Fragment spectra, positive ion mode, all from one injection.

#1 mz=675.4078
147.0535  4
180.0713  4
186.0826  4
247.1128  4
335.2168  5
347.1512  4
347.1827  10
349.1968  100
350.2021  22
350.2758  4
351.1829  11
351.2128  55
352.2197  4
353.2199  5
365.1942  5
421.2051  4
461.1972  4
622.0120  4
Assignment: Ion formula probably C36H60NaO10+. RT = 4.8 min.
Annotated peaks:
  421.2051 C17H34NaO10+
  365.1942 C18H30NaO6+
  353.2199 C16H33O8+
  351.2128 C27H27+
  351.1829 C19H27O6+
  349.1968 C27H25+
  347.1512 C19H23O6+

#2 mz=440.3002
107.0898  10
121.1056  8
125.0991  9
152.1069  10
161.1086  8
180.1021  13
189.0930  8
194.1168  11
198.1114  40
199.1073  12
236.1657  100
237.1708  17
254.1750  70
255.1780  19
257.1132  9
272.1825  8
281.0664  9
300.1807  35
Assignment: Ion formula probably C24H42NO6+. RT = 4.8 min.
Annotated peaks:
  300.1807 C15H26NO5+
  254.1750 C14H24NO3+
  236.1657 C14H22NO2+
  189.0930 C12H13O2+
  180.1021 C10H14NO2+
  152.1069 C9H14NO+

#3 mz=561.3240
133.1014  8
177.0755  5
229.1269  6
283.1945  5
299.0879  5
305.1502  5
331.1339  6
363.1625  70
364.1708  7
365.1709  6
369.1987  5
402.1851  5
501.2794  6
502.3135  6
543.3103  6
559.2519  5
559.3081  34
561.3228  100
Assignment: Small ions: 133.1014 C10H13+. Formula: undetermined. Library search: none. RT = 4.8 min

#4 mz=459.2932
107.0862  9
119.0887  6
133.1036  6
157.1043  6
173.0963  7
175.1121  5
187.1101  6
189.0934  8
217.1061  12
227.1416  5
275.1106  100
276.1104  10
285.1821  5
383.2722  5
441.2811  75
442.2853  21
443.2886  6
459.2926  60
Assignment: Ion C22H44NaO8+, likely [M+Na]+ of C22H44O8; structure open. RT = 4.9 min.
Annotated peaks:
  459.2926 precursor
  441.2811 C22H42NaO7+ (loss of H2O)
  275.1106 C10H20NaO7+
  217.1061 C8H18NaO5+
  175.1121 C12H15O+
  173.0963 C12H13O+
  107.0862 C8H11+

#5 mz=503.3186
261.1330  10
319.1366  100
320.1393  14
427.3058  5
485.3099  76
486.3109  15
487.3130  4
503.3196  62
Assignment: Ion C24H48NaO9+, likely [M+Na]+ of C24H48O9; structure open. RT = 4.9 min.
Annotated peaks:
  503.3196 precursor
  485.3099 C24H46NaO8+ (loss of H2O)
  319.1366 C12H24NaO8+

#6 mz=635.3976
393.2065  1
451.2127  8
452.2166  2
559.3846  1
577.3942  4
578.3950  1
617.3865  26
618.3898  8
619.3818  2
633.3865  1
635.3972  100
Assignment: Tentative formulas, best first: C39H55O7+ (74% of fragment height). If right, neutral C39H54O7, [M+H]+. If C39H55O7+: peaks explained: 617.3865 C39H53O6+, 577.3942 C37H53O5+, 451.2127 C27H31O6+. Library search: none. RT = 5.0 min

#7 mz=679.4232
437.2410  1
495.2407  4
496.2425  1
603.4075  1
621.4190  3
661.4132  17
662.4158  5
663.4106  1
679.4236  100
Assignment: Precursor loses H2O to 661.4132. Tentative formulas, best first: C41H59O8+ (81% of fragment height). If right, neutral C41H58O8, [M+H]+. If C41H59O8+: peaks explained: 661.4132 C41H57O7+, 621.4190 C39H57O6+, 495.2407 C29H35O7+. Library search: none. RT = 5.1 min

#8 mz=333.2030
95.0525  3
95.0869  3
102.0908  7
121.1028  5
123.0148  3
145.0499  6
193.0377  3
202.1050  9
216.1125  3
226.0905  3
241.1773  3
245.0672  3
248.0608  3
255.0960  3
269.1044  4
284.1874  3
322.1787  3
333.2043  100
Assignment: The ion is C18H30NaO4+. This ion alone may not settle the call. RT = 5.1 min

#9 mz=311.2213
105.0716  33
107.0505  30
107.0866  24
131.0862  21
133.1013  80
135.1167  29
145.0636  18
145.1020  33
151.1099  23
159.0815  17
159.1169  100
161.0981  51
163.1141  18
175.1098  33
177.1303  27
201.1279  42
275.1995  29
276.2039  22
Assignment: Ion formula probably C18H31O4+. This ion alone may not settle the call. RT = 5.2 min

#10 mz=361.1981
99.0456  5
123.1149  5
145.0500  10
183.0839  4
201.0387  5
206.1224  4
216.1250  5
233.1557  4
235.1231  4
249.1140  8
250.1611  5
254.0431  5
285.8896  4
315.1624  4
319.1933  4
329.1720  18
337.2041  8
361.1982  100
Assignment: Precursor loses CH4O to 329.1720. Formula: undetermined. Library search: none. RT = 5.2 min

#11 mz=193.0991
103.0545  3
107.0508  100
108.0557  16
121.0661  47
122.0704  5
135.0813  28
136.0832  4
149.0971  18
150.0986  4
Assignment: Small ions: 149.0971 C10H13O+, 135.0813 C9H11O+, 121.0661 C8H9O+. Formula: undetermined. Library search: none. RT = 5.2 min

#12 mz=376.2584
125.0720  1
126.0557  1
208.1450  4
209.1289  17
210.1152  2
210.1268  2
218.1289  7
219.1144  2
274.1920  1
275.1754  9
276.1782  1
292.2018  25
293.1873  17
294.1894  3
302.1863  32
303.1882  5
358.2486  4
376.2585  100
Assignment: Likely CC(C)(C)C(=O)Nc1cc(NC(=O)C(C)(C)C)cc(NC(=O)C(C)(C)C)c1 (C21H33N3O3, [M+H]+). Likely class: Benzene and substituted derivatives. RT = 5.2 min.
Structure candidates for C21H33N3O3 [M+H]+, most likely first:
  CC(C)(C)C(=O)Nc1cc(NC(=O)C(C)(C)C)cc(NC(=O)C(C)(C)C)c1 (0.71)
  other (0.29)
Annotated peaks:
  376.2585 precursor
  358.2486 C21H32N3O2+ (loss of H2O)
  302.1863 C17H24N3O2+ (loss of C4H10O)
  293.1873 C16H25N2O3+ (loss of C5H9N)
  292.2018 C16H26N3O2+ from *Nc1cc(NC(=O)C(C)(C)C)cc(NC(=O)C(C)(C)C)c1
  275.1754 C16H23N2O2+ from *c1cc(NC(=O)C(C)(C)C)cc(NC(=O)C(C)(C)C)c1
  274.1920 C16H24N3O+
  219.1144 C12H15N2O2+
  218.1289 C12H16N3O+
  209.1289 C11H17N2O2+
  208.1450 C11H18N3O+

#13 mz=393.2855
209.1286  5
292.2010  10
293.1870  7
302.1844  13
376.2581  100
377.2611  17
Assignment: Ion formula probably C21H37N4O3+. This ion alone may not settle the call. RT = 5.2 min

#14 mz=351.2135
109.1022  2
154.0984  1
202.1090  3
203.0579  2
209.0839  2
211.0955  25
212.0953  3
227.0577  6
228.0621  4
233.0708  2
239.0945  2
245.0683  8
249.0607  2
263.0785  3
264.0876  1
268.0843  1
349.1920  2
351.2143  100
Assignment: A weak lead: FA 18:2;O3, C18H32O5, [M+Na]+. RT = 5.2 min

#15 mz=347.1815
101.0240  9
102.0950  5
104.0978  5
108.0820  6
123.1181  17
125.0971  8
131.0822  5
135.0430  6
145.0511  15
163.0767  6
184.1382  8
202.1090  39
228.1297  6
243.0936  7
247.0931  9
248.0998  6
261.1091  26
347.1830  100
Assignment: Small ions: 125.0971 C8H13O+, 123.1181 C9H15+, 108.0820 C7H10N+, 101.0240 C4H5O3+. Tentative formulas, best first: C15H27N2O7+ (63% of fragment height). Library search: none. RT = 5.3 min

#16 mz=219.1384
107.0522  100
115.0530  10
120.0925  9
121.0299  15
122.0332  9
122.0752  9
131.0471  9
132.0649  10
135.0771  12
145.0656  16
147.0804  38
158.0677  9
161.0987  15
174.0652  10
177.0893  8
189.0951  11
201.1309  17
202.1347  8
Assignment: Ion formula probably C14H19O2+. Some main peaks are unassigned, so the spectrum may be mixed. RT = 5.3 min

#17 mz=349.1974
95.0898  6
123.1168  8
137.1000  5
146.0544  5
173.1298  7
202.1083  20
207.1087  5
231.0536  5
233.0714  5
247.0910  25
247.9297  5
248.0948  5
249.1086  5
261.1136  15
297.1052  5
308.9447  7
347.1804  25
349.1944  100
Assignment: Small ions: 123.1168 C9H15+. Formula: undetermined. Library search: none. RT = 5.3 min

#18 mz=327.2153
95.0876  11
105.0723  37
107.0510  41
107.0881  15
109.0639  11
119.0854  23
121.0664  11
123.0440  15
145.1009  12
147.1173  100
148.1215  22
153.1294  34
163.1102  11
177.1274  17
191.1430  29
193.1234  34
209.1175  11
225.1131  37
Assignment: Ion C18H31O5+, likely [M+H]+ of C18H30O5; structure open. RT = 5.3 min.
Annotated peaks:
  225.1131 C12H17O4+
  209.1175 C12H17O3+
  193.1234 C12H17O2+
  191.1430 C13H19O+
  177.1274 C12H17O+
  147.1173 C11H15+
  145.1009 C11H13+
  123.0440 C7H7O2+
  119.0854 C9H11+

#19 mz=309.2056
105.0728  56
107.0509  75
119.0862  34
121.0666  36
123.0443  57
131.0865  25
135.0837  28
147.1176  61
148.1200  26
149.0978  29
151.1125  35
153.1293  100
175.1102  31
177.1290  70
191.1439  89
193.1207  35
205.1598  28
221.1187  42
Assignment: The ion is C18H29O4+. RT = 5.3 min

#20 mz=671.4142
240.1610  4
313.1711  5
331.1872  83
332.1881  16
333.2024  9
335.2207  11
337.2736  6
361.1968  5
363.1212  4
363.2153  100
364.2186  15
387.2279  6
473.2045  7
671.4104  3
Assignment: Ion formula probably C37H60NaO9+. RT = 5.6 min.
Annotated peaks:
  671.4104 precursor
  363.2153 C19H32NaO5+
  361.1968 C28H25+
  331.1872 C18H28NaO4+

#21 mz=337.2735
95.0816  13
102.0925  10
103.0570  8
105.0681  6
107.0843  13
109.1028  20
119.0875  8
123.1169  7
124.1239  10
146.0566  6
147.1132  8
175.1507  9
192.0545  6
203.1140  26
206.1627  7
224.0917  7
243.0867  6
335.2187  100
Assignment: Ion formula probably C21H37O3+. A better scan would help confirm this. Some main peaks are unassigned, so the spectrum may be mixed. RT = 5.6 min

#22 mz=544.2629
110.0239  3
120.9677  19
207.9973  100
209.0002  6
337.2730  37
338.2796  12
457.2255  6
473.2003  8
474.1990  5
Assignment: Likely the lipid LPS 18:2 (C24H44NO9P, [M+Na]+). RT = 5.6 min

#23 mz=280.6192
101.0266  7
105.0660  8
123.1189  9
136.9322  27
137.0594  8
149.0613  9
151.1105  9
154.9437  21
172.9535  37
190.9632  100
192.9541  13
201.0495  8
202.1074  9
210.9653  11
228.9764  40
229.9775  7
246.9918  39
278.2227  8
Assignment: Likely inorganic or metal-containing ion. A better scan would help confirm this. RT = 5.6 min

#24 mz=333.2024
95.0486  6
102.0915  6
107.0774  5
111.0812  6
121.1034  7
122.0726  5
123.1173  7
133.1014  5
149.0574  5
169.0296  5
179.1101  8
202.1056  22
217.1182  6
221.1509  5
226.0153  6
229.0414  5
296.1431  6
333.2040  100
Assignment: Small ions: 133.1014 C10H13+, 123.1173 C9H15+, 111.0812 C7H11O+. Formula: undetermined. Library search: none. RT = 5.6 min

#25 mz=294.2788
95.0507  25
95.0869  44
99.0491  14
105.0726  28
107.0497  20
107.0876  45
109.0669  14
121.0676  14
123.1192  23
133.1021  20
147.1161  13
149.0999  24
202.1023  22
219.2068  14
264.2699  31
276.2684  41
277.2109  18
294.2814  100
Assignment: The ion is C19H36NO+. RT = 5.7 min

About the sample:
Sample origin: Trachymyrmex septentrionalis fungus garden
Mass spectrometer: maXis
Sample metadata: material: fungus garden; extract: dichloromethane:methanol 2:1; method: C18 reversed phase, ESI positive, maXis Q-TOF
Dataset: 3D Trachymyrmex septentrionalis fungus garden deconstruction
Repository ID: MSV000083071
